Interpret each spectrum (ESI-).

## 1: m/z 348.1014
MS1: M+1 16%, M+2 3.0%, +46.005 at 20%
(207.0563; 999) = C13H7N2O-, (304.1357; 815)
ID: [M-H]- of C16H19N3O4S; a weak lead is Ampicillin, CC1(C)SC2C(NC(=O)C(N)c3ccccc3)C(=O)N2C1C(=O)O or something close to it. A better scan would help confirm this. Eluted at 521 s. CE 35.
Chance of each structure for C16H19N3O4S [M-H]-: 56% Ampicillin, CC1(C)SC2C(NC(=O)C(N)c3ccccc3)C(=O)N2C1C(=O)O | 6% CC1(C)SC2CN(NC(=O)Cc3ccccc3)C(=O)N2C1C(=O)O | 6% Penicillin T, CC1(C)SC2C(NC(=O)Cc3ccc(N)cc3)C(=O)N2C1C(=O)O | 4% cephradine, CC1=C(C(=O)O)N2C(=O)C(NC(=O)C(N)C3=CCC=CC3)C2SC1 | 28% none of these

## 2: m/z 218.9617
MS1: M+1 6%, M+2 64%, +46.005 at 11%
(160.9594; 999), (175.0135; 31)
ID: The ion is C8H5Cl2O3-. A better scan would help confirm this. Much of the strong signal is not assigned to this ion. Eluted at 523 s. CE 35.

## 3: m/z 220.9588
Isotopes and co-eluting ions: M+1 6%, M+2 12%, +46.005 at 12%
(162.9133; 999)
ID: The ion is C8H5Cl2O3-. The selected precursor is its M+2 isotope peak. Eluted at 521 s. CE 35.

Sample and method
Listed for the study as a whole: Jatropha curcas, blank sample
Acquired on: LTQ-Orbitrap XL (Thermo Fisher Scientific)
Sample metadata: isolate: KDRI2022_SE15_JC0003; tissue: fruit; organism: Jatropha curcas
Study: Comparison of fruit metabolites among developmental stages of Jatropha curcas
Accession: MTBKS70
